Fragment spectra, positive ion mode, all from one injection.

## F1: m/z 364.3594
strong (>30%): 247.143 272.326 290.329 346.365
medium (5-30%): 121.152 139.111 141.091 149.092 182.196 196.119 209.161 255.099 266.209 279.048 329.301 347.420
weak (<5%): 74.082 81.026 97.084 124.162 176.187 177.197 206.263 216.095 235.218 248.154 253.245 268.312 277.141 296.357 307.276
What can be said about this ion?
The ion is C24H46NO+. A better scan would help confirm this. Much of the strong signal is not assigned to this ion. Observed at 13.6 min.

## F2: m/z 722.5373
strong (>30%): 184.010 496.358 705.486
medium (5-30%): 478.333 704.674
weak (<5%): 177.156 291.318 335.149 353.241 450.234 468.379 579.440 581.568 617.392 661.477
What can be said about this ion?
Tentative composition C38H77NO9P+. A better scan would help confirm this. Observed at 13.8 min.

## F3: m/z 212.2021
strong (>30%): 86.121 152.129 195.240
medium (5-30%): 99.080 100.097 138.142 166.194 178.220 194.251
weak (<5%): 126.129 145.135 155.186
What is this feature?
Tentative composition C13H26NO+. Much of the strong signal is not assigned to this ion. Observed at 14.1 min.

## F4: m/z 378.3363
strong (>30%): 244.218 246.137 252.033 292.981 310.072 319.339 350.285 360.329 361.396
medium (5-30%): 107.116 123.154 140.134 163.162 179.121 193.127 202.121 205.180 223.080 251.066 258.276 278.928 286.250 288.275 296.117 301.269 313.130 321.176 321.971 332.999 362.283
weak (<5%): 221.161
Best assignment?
The ion is C22H45NNaO2+. This ion alone may not settle the call. Much of the strong signal is not assigned to this ion. Observed at 13.8 min.

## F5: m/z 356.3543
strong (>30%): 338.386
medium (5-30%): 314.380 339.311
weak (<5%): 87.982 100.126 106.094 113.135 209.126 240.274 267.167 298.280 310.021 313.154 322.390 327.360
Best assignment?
The ion is C22H46NO2+. Much of the strong signal is not assigned to this ion. Observed at 14.1 min.

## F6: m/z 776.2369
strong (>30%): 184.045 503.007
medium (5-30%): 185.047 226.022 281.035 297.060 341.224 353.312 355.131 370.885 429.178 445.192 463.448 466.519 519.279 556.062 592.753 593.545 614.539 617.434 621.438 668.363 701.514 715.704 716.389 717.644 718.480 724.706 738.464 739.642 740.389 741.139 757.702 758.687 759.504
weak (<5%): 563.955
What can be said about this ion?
Likely siloxane background ion. A better scan would help confirm this. Observed at 14.0 min.

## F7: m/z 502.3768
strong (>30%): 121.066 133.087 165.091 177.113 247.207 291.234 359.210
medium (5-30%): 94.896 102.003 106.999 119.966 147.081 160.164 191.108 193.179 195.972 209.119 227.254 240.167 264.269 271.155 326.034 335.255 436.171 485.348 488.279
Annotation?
Tentatively CCCCCCCCCc1ccc(OCCOCCOCCOCCOCCOCCO)cc1 or a related isomer (C27H48O7, [M+NH4]+). Class: Benzene and substituted derivatives. Observed at 13.8 min.
Structure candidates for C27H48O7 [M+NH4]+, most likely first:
- 0.37 CCCCCCCCCc1ccc(OCCOCCOCCOCCOCCOCCO)cc1
- 0.29 CCCCCCC(C)(C)c1ccc(OCCOCCOCCOCCOCCOCCO)cc1
- 0.04 CCC(C)CCC(CC)c1ccc(OCCOCCOCCOCCOCCOCCO)cc1
- 0.30 none of these

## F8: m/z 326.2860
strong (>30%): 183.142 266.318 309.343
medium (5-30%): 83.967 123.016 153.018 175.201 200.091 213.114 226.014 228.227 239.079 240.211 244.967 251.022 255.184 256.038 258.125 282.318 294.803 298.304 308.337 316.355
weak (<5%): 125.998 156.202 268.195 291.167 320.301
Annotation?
Tentative composition C23H36N+. A better scan would help confirm this. Much of the strong signal is not assigned to this ion. Observed at 13.6 min.

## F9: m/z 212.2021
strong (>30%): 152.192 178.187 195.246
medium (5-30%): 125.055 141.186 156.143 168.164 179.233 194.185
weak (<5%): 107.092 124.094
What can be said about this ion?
Tentative composition C13H26NO+. Much of the strong signal is not assigned to this ion. Observed at 13.7 min.

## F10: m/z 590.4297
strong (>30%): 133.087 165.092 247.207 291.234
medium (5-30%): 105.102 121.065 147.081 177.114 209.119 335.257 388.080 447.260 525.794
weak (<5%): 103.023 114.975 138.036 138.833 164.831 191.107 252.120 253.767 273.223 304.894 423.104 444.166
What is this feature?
Tentatively CCCCCCCCCc1ccc(OCCOCCOCCOCCOCCOCCOCCOCCO)cc1 or a related isomer (C31H56O9, [M+NH4]+). Observed at 13.9 min.
Structure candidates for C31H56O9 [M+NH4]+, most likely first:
- 0.33 CCCCCCCCCc1ccc(OCCOCCOCCOCCOCCOCCOCCOCCO)cc1
- 0.04 CCC(C)CCC(CC)c1ccc(OCCOCCOCCOCCOCCOCCOCCOCCO)cc1
- 0.04 CCCCCCC(C)(C)c1ccc(OCCOCCOCCOCCOCCOCCOCCOCCO)cc1
- 0.03 CCCCC(CCCC)c1ccc(OCCOCCOCCOCCOCCOCCOCCOCCO)cc1
- 0.56 none of these

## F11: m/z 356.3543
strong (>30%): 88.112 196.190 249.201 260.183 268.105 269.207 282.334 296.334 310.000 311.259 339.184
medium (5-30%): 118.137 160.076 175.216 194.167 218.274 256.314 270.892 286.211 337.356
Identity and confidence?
Tentative composition C22H46NO2+. Much of the strong signal is not assigned to this ion. Observed at 13.6 min.

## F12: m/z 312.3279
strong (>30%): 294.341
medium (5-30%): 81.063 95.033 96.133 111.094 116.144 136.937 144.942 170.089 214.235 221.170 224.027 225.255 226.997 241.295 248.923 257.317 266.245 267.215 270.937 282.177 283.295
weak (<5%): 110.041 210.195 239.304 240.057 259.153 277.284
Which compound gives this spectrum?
Tentative composition C20H42NO+. A better scan would help confirm this. Much of the strong signal is not assigned to this ion. Observed at 13.8 min.

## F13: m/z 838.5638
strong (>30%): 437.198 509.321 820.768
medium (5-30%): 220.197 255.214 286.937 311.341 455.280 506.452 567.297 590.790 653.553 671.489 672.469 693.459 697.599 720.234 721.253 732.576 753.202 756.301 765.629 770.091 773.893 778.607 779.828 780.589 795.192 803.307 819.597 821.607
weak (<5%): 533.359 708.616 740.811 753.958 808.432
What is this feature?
Tentative composition C46H81NO10P+. Observed at 13.9 min.

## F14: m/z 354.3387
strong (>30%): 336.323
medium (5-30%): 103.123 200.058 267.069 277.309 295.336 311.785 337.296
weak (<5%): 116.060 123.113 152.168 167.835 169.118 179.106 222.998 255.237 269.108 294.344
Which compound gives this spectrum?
Tentative composition C22H44NO2+. Much of the strong signal is not assigned to this ion. Observed at 14.1 min.

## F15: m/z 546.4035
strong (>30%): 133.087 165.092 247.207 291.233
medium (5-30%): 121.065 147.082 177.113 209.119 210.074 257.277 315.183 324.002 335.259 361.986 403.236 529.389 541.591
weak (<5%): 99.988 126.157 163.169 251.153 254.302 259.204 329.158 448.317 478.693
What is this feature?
Tentatively CCCCCCCCCc1ccc(OCCOCCOCCOCCOCCOCCOCCO)cc1 or a related isomer (C29H52O8, [M+NH4]+). Observed at 13.8 min.
Structure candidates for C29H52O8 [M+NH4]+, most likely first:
- 0.21 CCCCCCCCCc1ccc(OCCOCCOCCOCCOCCOCCOCCO)cc1
- 0.17 CCCCCCC(C)(C)c1ccc(OCCOCCOCCOCCOCCOCCOCCO)cc1
- 0.62 none of these

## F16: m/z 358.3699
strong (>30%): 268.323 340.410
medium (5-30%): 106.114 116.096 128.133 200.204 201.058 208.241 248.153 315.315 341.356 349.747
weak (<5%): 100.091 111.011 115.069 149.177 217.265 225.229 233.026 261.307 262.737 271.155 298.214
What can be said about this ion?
Tentative composition C22H48NO2+. Much of the strong signal is not assigned to this ion. Observed at 14.0 min.

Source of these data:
Species: Homo sapiens
Acquired on: LTQ Orbitrap Velos
Sample metadata: strain: HEK293T; treatment: viral protein NSP7 plasmid; time: 48 h; material: cells
Dataset: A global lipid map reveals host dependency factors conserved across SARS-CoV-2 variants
